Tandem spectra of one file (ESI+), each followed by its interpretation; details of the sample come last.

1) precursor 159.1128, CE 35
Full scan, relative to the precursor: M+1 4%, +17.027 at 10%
56.0494	3
58.0650	3
70.0650	9	C4H8N+ (loss of C3H7NO2)
72.0807	3
84.0807	4
87.0916	2
88.0756	13	C4H10NO+ (loss of C3H5NO)
98.0600	5	C5H8NO+ (loss of C2H7NO)
113.1072	6	C6H13N2+ (loss of CH2O2)
116.0704	2
129.1022	3
131.1179	100	C6H15N2O+ (loss of CO)
159.1129	27	precursor
Likely 4-(2-hydroxyethyl)piperazine-1-carbaldehyde, O=CN1CCN(CCO)CC1 (C7H14N2O2, [M+H]+). Class: Diazinanes. Elutes at 360 s.
Chance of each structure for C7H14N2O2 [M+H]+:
- 4-(2-hydroxyethyl)piperazine-1-carbaldehyde, O=CN1CCN(CCO)CC1 0.74
- 1-(2-hydroxyethyl)-3-methylpiperazin-2-one, CC1NCCN(CCO)C1=O 0.03
- none of these 0.23

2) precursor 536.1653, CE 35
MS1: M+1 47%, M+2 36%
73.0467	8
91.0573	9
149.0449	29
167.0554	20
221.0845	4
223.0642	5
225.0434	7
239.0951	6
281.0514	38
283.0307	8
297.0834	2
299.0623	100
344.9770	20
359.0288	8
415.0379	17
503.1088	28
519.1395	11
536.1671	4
Losses from the precursor: NH3 to 519.1395. Small ions: 149.0449 C5H9O5+. No confident formula. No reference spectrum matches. Elutes at 358 s.

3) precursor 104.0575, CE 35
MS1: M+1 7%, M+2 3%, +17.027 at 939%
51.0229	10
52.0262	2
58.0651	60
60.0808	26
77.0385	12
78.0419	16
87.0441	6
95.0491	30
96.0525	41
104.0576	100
Small ions: 58.0651 C3H8N+. No confident formula. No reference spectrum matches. Elutes at 357 s.

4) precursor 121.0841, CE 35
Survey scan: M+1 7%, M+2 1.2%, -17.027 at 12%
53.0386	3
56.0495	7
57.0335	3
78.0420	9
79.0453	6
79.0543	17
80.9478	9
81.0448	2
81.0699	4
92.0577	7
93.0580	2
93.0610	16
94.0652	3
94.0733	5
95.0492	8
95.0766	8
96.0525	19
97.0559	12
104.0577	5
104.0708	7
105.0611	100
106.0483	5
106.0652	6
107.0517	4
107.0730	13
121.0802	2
Composition C8H10N+; not identified further. What was isolated is the M+1 isotope of that ion. Elutes at 358 s.

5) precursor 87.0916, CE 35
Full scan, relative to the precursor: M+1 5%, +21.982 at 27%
59.0604	9	C2H7N2+ (loss of C2H4)
60.0443	5
67.0333	3
70.0650	7	C4H8N+ (loss of NH3)
85.0759	4
87.0916	100	precursor
C4H11N2+; most likely C4H10N2 as [M+H]+. No structure assigned. Elutes at 359 s.
Chance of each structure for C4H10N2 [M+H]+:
- Piperazine, C1CNCCN1 0.23
- 2-methylazetidin-2-amine, CC1(N)CCN1 0.05
- pyrrolidin-3-amine, NC1CCNC1 0.04
- none of these 0.68

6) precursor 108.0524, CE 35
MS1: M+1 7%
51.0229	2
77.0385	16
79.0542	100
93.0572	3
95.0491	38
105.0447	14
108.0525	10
No confident formula. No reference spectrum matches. Elutes at 360 s.

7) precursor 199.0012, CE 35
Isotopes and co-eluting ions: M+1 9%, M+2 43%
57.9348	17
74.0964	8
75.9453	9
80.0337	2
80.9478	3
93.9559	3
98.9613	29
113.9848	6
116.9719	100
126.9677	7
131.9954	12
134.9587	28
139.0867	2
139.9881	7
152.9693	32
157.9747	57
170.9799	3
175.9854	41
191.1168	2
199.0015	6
Reads as inorganic or metal-containing ion. Elutes at 359 s.

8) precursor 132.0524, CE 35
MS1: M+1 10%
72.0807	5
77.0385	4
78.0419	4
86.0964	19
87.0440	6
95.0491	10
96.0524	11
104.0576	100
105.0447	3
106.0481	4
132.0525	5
Losses from the precursor: CO to 104.0576. Small ions: 87.0440 C4H7O2+. No confident formula. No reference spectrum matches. Elutes at 360 s.

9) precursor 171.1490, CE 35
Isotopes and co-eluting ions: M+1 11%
55.0542	30	C4H7+
67.9050	6
72.0443	98	C3H6NO+ (loss of C6H13N)
83.0854	17	C6H11+ (loss of C3H8N2O)
84.0806	24	C5H10N+ (loss of C4H9NO)
89.0709	52	C3H9N2O+ (loss of C6H10)
111.0550	8
168.0967	7
171.1492	100	precursor
C9H19N2O+; most likely C9H18N2O as [M+H]+. No structure assigned. Elutes at 360 s.
Chance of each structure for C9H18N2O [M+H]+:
- 3-Cyclohexyl-1,1-dimethylurea, CN(C)C(=O)NC1CCCCC1 0.14
- none of these 0.86

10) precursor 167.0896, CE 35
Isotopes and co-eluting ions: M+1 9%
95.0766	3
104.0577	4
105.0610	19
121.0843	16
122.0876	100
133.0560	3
Composition C9H12NO2+; not identified further. What was isolated is the M+1 isotope of that ion. Elutes at 360 s.

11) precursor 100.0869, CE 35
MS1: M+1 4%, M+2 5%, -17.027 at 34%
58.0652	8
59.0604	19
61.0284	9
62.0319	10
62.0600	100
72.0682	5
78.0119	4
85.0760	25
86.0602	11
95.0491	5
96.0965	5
Composition C4H10N3+; not identified further. A better scan would help confirm this. Much of the strong signal is not assigned to this ion. Elutes at 358 s.

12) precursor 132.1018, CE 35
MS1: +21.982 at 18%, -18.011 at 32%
72.0807	27	C4H10N+ (loss of C2H4O2)
78.0421	9
86.0965	88	C5H12N+ (loss of CH2O2)
87.0441	42	C4H7O2+ (loss of C2H7N)
91.0542	6
95.0492	10
96.0525	16
104.0577	100
129.0623	4
132.1020	18	precursor
C6H14NO2+; most likely C6H13NO2 as [M+H]+. No structure assigned. Class: Carboxylic acids and derivatives. Elutes at 357 s.
Chance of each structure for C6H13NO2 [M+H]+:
- Leucine, CC(C)CC(N)C(=O)O 0.43
- Isoleucine, CCC(C)C(N)C(=O)O 0.09
- none of these 0.48

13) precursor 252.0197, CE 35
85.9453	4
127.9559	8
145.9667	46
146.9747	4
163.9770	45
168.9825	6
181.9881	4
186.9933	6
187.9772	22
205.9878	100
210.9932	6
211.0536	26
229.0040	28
Reads as inorganic or metal-containing ion. Elutes at 358 s.

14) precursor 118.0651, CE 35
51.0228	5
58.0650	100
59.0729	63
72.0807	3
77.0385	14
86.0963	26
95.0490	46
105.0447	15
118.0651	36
Small ions: 77.0385 C6H5+, 51.0228 C4H3+. No confident formula. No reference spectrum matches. The spectrum may be mixed. Elutes at 359 s.

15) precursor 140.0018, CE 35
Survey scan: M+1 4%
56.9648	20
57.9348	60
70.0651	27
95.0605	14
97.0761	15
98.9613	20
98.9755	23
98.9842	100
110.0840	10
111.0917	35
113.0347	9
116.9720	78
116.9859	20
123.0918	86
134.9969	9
Reads as inorganic or metal-containing ion. A better scan would help confirm this. Elutes at 360 s.

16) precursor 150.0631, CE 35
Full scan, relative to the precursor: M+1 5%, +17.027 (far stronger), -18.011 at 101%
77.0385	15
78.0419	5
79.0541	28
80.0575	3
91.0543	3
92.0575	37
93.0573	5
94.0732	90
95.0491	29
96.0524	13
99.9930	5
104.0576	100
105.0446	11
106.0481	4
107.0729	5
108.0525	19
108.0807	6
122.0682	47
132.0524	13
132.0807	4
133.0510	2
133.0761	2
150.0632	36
Losses from the precursor: H2O to 132.0524, CO to 122.0682, C2H2O to 108.0525, CH2O2 to 104.0576. No confident formula. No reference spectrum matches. Elutes at 360 s.

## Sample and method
Organism or sample type: Homo sapiens
MS platform: Thermo Orbitrap Fusion Lumos Tribrid
Study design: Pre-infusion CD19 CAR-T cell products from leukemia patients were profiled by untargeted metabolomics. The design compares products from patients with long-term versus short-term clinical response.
Clinical group: leukemia
Method: HILIC positive mode
Material: pre-infusion CD19 CAR-T cells
This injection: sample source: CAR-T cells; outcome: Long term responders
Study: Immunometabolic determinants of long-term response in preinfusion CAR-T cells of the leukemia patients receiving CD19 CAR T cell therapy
